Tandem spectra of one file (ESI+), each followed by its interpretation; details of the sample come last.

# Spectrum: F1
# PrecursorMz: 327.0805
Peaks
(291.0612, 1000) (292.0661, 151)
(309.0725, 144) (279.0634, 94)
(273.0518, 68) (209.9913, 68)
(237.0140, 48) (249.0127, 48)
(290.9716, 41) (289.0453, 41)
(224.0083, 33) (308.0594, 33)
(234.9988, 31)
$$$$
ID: Neutral losses: H2O to 309.0725, 2 H2O to 291.0612. tR 432 s.

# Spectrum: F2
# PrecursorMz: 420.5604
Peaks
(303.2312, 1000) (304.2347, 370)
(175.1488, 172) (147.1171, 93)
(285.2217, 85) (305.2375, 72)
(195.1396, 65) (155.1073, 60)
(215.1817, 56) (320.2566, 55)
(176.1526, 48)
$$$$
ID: Fragments with one fitting formula: 155.1073 C9H15O2+, 147.1171 C11H15+. tR 663 s.

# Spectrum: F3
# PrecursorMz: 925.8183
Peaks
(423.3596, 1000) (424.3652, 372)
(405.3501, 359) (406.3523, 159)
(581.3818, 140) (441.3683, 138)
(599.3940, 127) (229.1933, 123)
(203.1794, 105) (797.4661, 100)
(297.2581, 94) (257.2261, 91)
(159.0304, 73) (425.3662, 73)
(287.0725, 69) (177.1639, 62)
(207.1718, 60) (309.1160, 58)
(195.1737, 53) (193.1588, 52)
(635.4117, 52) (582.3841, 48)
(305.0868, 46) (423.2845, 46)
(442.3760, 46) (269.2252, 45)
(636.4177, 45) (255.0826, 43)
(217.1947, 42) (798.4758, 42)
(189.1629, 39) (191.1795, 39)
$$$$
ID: Ion formula probably C60H109O6+. tR 567 s.
Peak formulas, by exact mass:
- 177.1639: C13H21+
- 193.1588: C13H21O+
- 195.1737: C13H23O+
- 203.1794: C15H23+
- 217.1947: C16H25+
- 229.1933: C17H25+
- 257.2261: C19H29+
- 269.2252: C20H29+
- 297.2581: C22H33+
- 405.3501: C30H45+
- 423.3596: C30H47O+

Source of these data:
Source: Sorangium cellulosum
Mass spectrometer: maXis 4G
Method: auto-MS2
Medium: H medium
Extract: culture extract
Strain: So ce38
Dataset: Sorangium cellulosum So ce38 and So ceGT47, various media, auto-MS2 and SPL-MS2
Keywords: myxobacteria, Sorangium cellulosum, SPL-MS2
Accession: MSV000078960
